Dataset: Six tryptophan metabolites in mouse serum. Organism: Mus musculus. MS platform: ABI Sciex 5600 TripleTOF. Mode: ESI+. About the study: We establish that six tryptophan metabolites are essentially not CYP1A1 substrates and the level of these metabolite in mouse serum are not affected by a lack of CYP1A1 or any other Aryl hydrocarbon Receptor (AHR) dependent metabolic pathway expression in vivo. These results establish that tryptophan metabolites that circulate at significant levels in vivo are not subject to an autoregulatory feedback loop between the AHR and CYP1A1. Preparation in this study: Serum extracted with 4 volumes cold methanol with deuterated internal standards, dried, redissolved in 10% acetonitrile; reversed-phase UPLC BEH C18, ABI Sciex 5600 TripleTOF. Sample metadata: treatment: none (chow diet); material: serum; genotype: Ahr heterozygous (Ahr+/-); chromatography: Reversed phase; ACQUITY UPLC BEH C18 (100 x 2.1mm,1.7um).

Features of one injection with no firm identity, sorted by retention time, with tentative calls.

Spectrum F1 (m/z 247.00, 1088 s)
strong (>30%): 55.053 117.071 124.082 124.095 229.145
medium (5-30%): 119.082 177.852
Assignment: Reads as inorganic or metal-containing ion. A better scan would help confirm this. Confidence 0.78.

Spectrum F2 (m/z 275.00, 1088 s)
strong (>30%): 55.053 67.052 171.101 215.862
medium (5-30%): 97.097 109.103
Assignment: Reads as inorganic or metal-containing ion. A better scan would help confirm this. Confidence 0.78.

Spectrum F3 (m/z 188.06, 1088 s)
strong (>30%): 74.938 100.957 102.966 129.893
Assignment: Reads as inorganic or metal-containing ion. A better scan would help confirm this. Confidence 0.78.

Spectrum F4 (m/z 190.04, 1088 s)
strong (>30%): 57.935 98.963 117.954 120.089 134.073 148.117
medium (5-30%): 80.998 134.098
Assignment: Reads as inorganic or metal-containing ion. A better scan would help confirm this. Confidence 0.78.

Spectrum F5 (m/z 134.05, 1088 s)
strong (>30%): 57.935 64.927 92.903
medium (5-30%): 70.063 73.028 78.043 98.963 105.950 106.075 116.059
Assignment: Reads as inorganic or metal-containing ion. Confidence 0.80.

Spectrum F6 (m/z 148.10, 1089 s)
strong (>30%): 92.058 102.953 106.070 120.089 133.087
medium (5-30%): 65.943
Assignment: Reads as inorganic or metal-containing ion. A better scan would help confirm this. Confidence 0.78.

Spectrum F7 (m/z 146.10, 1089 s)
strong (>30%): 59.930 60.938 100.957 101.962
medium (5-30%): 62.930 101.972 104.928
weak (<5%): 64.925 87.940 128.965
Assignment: Reads as inorganic or metal-containing ion. Confidence 0.80.

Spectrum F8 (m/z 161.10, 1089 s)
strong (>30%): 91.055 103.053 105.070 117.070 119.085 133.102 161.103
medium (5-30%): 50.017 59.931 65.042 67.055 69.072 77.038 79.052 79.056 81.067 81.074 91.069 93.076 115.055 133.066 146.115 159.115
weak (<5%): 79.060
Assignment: No formula scored well. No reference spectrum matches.

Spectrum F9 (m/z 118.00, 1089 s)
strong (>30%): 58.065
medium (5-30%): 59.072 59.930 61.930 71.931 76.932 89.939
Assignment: Reads as inorganic or metal-containing ion. A better scan would help confirm this. Confidence 0.78.

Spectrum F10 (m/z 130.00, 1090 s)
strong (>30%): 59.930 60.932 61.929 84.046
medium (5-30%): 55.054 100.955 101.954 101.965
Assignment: Reads as inorganic or metal-containing ion. Confidence 0.80.

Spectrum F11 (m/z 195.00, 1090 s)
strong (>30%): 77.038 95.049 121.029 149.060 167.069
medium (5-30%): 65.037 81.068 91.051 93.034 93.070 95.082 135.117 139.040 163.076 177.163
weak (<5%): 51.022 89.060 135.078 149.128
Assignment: No formula scored well. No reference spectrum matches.

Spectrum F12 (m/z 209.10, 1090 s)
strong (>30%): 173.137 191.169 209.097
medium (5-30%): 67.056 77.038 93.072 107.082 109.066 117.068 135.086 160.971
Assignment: Reads as inorganic or metal-containing ion. A better scan would help confirm this. Confidence 0.78.

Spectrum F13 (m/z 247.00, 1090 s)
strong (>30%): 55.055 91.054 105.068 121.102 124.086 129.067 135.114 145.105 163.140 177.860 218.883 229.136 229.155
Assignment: Reads as inorganic or metal-containing ion. A better scan would help confirm this. Confidence 0.78.

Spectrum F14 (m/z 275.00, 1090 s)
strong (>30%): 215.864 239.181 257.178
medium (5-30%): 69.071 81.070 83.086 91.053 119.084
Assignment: Reads as inorganic or metal-containing ion. A better scan would help confirm this. Confidence 0.78.

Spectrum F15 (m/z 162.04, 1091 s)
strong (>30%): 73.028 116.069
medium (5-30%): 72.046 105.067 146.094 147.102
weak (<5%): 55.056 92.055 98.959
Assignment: Fragments with one fitting formula: 73.028 C3H5O2+. No formula scored well. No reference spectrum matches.

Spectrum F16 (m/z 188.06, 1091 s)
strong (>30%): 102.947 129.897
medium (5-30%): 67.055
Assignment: Reads as inorganic or metal-containing ion. A better scan would help confirm this. Confidence 0.78.
